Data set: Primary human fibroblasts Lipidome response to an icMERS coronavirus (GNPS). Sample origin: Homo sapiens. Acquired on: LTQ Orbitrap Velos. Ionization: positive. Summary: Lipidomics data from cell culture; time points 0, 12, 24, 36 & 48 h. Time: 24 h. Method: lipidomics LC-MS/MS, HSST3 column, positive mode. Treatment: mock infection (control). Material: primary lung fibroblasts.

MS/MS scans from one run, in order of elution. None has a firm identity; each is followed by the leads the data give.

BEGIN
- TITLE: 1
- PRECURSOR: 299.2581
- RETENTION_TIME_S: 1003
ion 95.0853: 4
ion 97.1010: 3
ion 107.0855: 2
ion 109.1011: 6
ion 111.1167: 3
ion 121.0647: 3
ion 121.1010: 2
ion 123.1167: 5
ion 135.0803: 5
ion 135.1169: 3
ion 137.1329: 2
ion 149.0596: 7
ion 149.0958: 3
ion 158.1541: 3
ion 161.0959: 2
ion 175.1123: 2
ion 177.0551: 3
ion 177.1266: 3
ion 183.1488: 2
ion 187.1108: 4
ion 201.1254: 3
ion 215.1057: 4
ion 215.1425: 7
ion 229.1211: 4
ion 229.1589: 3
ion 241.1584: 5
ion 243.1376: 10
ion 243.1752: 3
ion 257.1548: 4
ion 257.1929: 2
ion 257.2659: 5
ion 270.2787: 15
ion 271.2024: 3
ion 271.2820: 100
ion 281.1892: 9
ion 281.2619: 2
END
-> Tentative composition C18H35O3+. This spectrum alone may not be enough to confirm it.

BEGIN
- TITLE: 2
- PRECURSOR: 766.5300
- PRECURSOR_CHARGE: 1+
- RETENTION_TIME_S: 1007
ion 103.0388: 5 C4H7O3+
ion 117.0908: 3
ion 119.0488: 1
ion 121.0645: 15 C8H9O+
ion 123.0799: 1
ion 131.0700: 10 C6H11O3+
ion 133.0856: 100 C6H13O3+
ion 135.0801: 2
ion 147.0801: 16 C10H11O+
ion 149.0958: 7 C10H13O+
ion 163.0746: 1
ion 163.1113: 5 C11H15O+
ion 165.0905: 17 C10H13O2+
ion 167.1062: 3
ion 173.0960: 1
ion 175.0960: 6 C8H15O4+
ion 177.1116: 22 C8H17O4+
ion 191.1060: 5 C12H15O2+
ion 193.1216: 4
ion 207.1373: 1
ion 209.1168: 6 C12H17O3+
ion 211.1322: 3
ion 221.1379: 2
ion 235.1315: 2
ion 245.1892: 2
ion 247.2050: 56 C17H27O+
ion 255.1592: 1
ion 261.2203: 2
ion 273.2206: 8 C19H29O+
ion 289.2148: 1
ion 289.2519: 4
ion 291.2312: 71 C19H31O2+
ion 317.2469: 2
ion 335.2573: 4
END
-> Tentatively CCCCCCCCCc1ccc(OCCOCCOCCOCCOCCOCCOCCOCCOCCOCCOCCOCCO)cc1 or a related isomer (C39H72O13, [M+NH4]+). Class: Phenol ethers. Confidence 0.53.
Chance of each structure for C39H72O13 [M+NH4]+: CCCCCCCCCc1ccc(OCCOCCOCCOCCOCCOCCOCCOCCOCCOCCOCCOCCO)cc1 0.20; CCC(C)CCC(CC)c1ccc(OCCOCCOCCOCCOCCOCCOCCOCCOCCOCCOCCOCCO)cc1 0.04; CCCCCCC(C)(C)c1ccc(OCCOCCOCCOCCOCCOCCOCCOCCOCCOCCOCCOCCO)cc1 0.03; other 0.73

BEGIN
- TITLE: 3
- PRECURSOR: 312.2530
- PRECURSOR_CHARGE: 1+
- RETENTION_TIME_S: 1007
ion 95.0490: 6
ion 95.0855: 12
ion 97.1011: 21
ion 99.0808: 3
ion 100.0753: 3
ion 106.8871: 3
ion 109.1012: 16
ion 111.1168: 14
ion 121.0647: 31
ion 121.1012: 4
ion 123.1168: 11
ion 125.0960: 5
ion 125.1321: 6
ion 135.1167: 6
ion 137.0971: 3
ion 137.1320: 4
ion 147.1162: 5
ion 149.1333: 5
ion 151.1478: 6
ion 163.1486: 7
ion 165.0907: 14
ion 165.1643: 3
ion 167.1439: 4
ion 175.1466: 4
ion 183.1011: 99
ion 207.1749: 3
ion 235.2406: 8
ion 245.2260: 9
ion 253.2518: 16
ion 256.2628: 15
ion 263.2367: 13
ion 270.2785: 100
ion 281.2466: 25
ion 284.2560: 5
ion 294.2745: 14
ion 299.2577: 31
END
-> Fragments with one fitting formula: 163.1486 C12H19+, 149.1333 C11H17+, 125.1321 C9H17+, 111.1168 C8H15+, 109.1012 C8H13+, 97.1011 C7H13+.

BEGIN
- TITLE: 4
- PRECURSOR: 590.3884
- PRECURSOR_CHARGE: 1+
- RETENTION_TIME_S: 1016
ion 147.0324: 4
ion 165.0987: 8
ion 177.1231: 1
ion 191.0842: 7 C15H11+
ion 209.0836: 12
ion 211.1306: 2
ion 233.1908: 5 C16H25O+
ion 235.1075: 28
ion 253.1316: 5
ion 255.1645: 2
ion 259.2984: 2
ion 277.2529: 32 C19H33O+
ion 279.1363: 17 C19H19O2+
ion 297.1609: 5 C23H21+
ion 299.2178: 1
ion 303.2731: 4
ion 321.2321: 28
ion 323.1594: 4
ion 329.2462: 1
ion 341.1925: 3
ion 365.2729: 2
ion 367.1808: 3
ion 373.3421: 2
ion 385.2531: 3
ion 409.2083: 3
ion 429.3152: 2
ion 453.4891: 1
ion 460.2699: 3
ion 461.3116: 90 C24H45O8+
ion 462.1989: 1
ion 485.4399: 2
ion 541.4307: 2
ion 572.4724: 6
ion 573.4448: 100
ion 574.0900: 3
ion 581.9750: 2
END
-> Ion formula C30H56NO10+; adduct and structure open. Class: Benzene and substituted derivatives. A better scan would help confirm this. Confidence 0.97.

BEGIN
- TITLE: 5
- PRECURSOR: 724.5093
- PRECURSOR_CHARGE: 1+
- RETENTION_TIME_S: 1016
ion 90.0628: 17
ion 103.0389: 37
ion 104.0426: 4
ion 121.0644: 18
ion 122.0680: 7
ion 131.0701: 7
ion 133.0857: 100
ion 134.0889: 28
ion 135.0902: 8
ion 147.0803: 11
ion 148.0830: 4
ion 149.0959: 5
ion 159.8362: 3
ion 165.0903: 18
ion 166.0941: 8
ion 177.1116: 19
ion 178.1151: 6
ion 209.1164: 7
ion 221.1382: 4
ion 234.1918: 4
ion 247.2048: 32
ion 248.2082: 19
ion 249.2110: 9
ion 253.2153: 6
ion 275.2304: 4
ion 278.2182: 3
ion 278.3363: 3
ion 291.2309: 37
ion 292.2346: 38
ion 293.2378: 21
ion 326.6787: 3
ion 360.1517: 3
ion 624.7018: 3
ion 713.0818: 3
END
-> Tentative composition C37H72NO12+. What was isolated is the M+2 isotope of that ion. Confidence 0.53.

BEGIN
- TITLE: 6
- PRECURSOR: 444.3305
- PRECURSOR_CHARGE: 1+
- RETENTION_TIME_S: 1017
ion 93.0699: 2
ion 103.0388: 1
ion 121.0645: 46 C8H9O+
ion 133.0857: 61
ion 147.0797: 6 C10H11O+
ion 149.0597: 2
ion 149.0958: 2
ion 163.1116: 2
ion 165.0906: 59 C10H13O2+
ion 167.1042: 1
ion 177.1115: 11
ion 209.1166: 26 C12H17O3+
ion 210.1856: 1
ion 227.1270: 6 C12H19O4+
ion 233.1892: 11 C16H25O+
ion 253.1423: 2
ion 271.1532: 6 C14H23O5+
ion 277.2155: 24
ion 315.1794: 100 C16H27O6+
ion 321.2419: 2
ion 325.2751: 1
ion 427.3025: 8 C24H43O6+ (loss of NH3)
END
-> Tentatively CC(C)(C)CC(C)(C)c1ccc(OCCOCCOCCOCCOCCO)cc1 or a related isomer (C24H42O6, [M+NH4]+). Class: Benzene and substituted derivatives. Confidence 0.53.
Chance of each structure for C24H42O6 [M+NH4]+: CC(C)(C)CC(C)(C)c1ccc(OCCOCCOCCOCCOCCO)cc1 0.41; CCCCCC(C)(C)c1ccc(OCCOCCOCCOCCOCCO)cc1 0.04; other 0.55

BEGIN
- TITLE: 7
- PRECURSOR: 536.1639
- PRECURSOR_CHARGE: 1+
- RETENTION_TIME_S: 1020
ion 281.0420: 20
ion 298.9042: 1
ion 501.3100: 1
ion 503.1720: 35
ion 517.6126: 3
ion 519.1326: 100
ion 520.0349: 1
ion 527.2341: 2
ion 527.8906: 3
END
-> Likely siloxane background ion. A better scan would help confirm this. Confidence 0.93.

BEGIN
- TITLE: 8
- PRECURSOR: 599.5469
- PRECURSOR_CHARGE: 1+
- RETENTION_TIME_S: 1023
ion 140.0905: 3
ion 348.3148: 6 C20H38N5+
ion 374.4387: 2
ion 460.4750: 58
ion 461.3825: 1
ion 486.5320: 11
ion 487.4928: 100
ion 488.1187: 5
END
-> Likely formula C35H66N8 ([M+H]+, ion C35H67N8+). A better scan would help confirm this. Confidence 0.82.
Chance of each structure for C35H66N8 [M+H]+: CC(C)(C)CC(C)(C)Nc1nc2nc(n1)N(C1CC(C)(C)NC(C)(C)C1)CCCCCCN2C1CC(C)(C)NC(C)(C)C1 0.20; Cc1nc(NC2CCCCC2)nc(N(CCCCCCN(C)C2CC(C)(C)NC(C)(C)C2)C2CC(C)(C)NC(C)(C)C2)n1 0.05; other 0.75

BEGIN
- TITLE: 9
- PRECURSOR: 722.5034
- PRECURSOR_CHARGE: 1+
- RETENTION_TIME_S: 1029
ion 93.0698: 1
ion 103.0389: 6 C4H7O3+
ion 117.0909: 3
ion 119.0490: 1
ion 121.0646: 17 C8H9O+
ion 123.0803: 1
ion 131.0700: 9 C6H11O3+
ion 133.0857: 100 C6H13O3+
ion 135.0803: 3
ion 147.0802: 14 C10H11O+
ion 149.0958: 8 C10H13O+
ion 163.1116: 4 C11H15O+
ion 165.0906: 19 C10H13O2+
ion 167.1064: 3
ion 175.0960: 5 C8H15O4+
ion 177.1117: 23 C8H17O4+
ion 191.1062: 5 C12H15O2+
ion 193.1218: 4 C12H17O2+
ion 209.1167: 8 C12H17O3+
ion 211.1322: 3
ion 221.1384: 3
ion 235.1320: 2
ion 245.1893: 1
ion 247.2051: 53 C17H27O+
ion 255.1579: 1
ion 261.2204: 2
ion 273.2208: 7 C19H29O+
ion 277.2160: 1
ion 289.2142: 1
ion 289.2522: 4 C20H33O+
ion 291.2313: 71 C19H31O2+
ion 317.2471: 3
ion 335.2566: 3
END
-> Tentatively CCCCCCCCCc1ccc(OCCOCCOCCOCCOCCOCCOCCOCCOCCOCCOCCO)cc1 or a related isomer (C37H68O12, [M+NH4]+). Class: Phenol ethers. Confidence 0.53.
Chance of each structure for C37H68O12 [M+NH4]+: CCCCCCCCCc1ccc(OCCOCCOCCOCCOCCOCCOCCOCCOCCOCCOCCO)cc1 0.22; CCCCCCC(C)(C)c1ccc(OCCOCCOCCOCCOCCOCCOCCOCCOCCOCCOCCO)cc1 0.05; CCC(C)CCC(CC)c1ccc(OCCOCCOCCOCCOCCOCCOCCOCCOCCOCCOCCO)cc1 0.05; CCCCCC(C)(CC)c1ccc(OCCOCCOCCOCCOCCOCCOCCOCCOCCOCCOCCO)cc1 0.04; other 0.64

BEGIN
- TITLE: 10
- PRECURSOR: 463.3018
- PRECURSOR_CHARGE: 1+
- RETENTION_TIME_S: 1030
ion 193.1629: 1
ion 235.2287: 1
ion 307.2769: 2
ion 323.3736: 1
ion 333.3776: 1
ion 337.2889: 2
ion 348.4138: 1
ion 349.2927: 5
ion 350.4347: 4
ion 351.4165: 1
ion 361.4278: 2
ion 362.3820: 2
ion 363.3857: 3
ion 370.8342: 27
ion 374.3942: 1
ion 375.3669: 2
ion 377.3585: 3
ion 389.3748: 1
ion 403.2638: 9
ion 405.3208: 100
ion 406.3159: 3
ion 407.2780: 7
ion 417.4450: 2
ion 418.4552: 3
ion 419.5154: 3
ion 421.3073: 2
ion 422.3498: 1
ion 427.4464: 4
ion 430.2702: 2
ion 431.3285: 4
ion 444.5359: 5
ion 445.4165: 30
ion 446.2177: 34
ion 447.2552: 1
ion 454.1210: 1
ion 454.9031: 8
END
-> Ion formula C25H44NaO6+; adduct and structure open. This ion alone may not settle the call. Much of the strong signal is not assigned to this ion.

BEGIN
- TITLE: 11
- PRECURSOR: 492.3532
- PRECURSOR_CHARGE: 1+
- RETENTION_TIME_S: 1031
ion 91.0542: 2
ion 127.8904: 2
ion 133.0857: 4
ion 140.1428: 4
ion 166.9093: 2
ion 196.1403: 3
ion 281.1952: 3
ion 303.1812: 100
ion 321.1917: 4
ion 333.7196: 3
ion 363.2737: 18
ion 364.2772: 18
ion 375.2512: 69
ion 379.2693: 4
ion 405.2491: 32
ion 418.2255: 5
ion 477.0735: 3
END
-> Tentative formulas, best first: C25H50NO8+ 0.42.

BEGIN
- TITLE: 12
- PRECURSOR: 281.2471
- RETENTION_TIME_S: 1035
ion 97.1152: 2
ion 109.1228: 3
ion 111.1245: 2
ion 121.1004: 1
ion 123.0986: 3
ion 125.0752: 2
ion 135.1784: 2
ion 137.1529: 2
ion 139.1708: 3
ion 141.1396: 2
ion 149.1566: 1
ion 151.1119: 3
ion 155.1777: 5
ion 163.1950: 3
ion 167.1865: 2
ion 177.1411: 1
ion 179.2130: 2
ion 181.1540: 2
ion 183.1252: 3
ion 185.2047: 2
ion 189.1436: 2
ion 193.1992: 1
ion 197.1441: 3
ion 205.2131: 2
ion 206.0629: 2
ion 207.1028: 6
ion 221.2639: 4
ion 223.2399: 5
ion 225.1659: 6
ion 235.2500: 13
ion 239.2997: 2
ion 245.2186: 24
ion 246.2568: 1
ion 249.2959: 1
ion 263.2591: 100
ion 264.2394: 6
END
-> Ion formula C18H33O2+; adduct and structure open. A better scan would help confirm this. Much of the strong signal is not assigned to this ion.

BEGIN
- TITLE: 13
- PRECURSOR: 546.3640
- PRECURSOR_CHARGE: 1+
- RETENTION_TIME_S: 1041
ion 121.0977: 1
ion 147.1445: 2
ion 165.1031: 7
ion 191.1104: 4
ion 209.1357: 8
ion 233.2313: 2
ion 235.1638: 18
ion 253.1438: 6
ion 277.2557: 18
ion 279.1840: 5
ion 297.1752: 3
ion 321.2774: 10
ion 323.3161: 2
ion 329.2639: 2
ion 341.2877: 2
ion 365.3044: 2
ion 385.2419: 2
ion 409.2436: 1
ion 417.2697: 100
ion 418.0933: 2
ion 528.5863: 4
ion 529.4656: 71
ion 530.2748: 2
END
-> Ion formula C28H52NO9+; adduct and structure open. A better scan would help confirm this. Much of the strong signal is not assigned to this ion.

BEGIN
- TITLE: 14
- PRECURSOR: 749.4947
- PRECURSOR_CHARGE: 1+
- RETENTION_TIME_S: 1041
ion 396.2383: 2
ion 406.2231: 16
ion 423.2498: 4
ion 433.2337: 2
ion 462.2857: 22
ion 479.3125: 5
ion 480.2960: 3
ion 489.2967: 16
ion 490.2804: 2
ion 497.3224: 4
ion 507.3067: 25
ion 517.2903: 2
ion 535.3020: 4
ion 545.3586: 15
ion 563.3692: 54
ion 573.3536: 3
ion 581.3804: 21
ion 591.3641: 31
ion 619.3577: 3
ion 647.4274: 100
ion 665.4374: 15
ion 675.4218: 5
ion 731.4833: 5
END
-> Tentative formulas, best first: C39H74O11P+ 0.40; C41H69N2O10+ 0.08.

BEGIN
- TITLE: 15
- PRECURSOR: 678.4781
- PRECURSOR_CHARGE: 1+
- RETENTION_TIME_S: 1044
ion 103.0388: 7 C4H7O3+
ion 117.0910: 2
ion 121.0646: 18 C8H9O+
ion 131.0701: 8 C6H11O3+
ion 133.0857: 100 C6H13O3+
ion 135.0801: 2
ion 147.0801: 13 C10H11O+
ion 149.0231: 4 C8H5O3+
ion 149.0957: 7 C10H13O+
ion 163.1113: 4 C11H15O+
ion 165.0906: 21 C10H13O2+
ion 167.1062: 3
ion 175.0960: 4 C8H15O4+
ion 175.1111: 1
ion 177.1116: 23 C8H17O4+
ion 191.1062: 5 C12H15O2+
ion 193.0490: 3
ion 193.1216: 3
ion 207.1378: 1
ion 209.1166: 9 C12H17O3+
ion 211.1326: 3
ion 221.1384: 4
ion 233.1896: 1
ion 235.1320: 2
ion 245.1895: 2
ion 247.2050: 47 C17H27O+
ion 273.2209: 7 C19H29O+
ion 277.2159: 2
ion 289.2519: 3
ion 291.2313: 69 C19H31O2+
ion 317.2453: 2
ion 335.2574: 4 C21H35O3+
ion 401.1215: 1
ion 427.1378: 1
ion 575.1528: 2
ion 661.2247: 5
END
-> Tentatively CCCCCCCCCc1ccc(OCCOCCOCCOCCOCCOCCOCCOCCOCCOCCO)cc1 or a related isomer (C35H64O11, [M+NH4]+). Class: Phenol ethers. Confidence 0.53.
Chance of each structure for C35H64O11 [M+NH4]+: CCCCCCCCCc1ccc(OCCOCCOCCOCCOCCOCCOCCOCCOCCOCCO)cc1 0.18; CC(C)CC(C)CC(C)c1ccc(OCCOCCOCCOCCOCCOCCOCCOCCOCCOCCO)cc1 0.06; CCC(C)CCC(CC)c1ccc(OCCOCCOCCOCCOCCOCCOCCOCCOCCOCCO)cc1 0.06; CCCCCCC(C)(C)c1ccc(OCCOCCOCCOCCOCCOCCOCCOCCOCCOCCO)cc1 0.04; CC(C)CCCCCCc1ccc(OCCOCCOCCOCCOCCOCCOCCOCCOCCOCCO)cc1 0.03; other 0.63

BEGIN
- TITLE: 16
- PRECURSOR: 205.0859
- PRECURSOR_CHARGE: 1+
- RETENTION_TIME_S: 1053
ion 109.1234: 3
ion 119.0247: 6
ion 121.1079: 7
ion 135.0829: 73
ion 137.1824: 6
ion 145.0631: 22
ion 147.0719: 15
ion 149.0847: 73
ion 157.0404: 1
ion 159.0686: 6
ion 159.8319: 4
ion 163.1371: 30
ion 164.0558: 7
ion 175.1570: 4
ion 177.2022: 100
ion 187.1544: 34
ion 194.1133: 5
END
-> Ion formula C12H13O3+; adduct and structure open. A better scan would help confirm this. Much of the strong signal is not assigned to this ion.
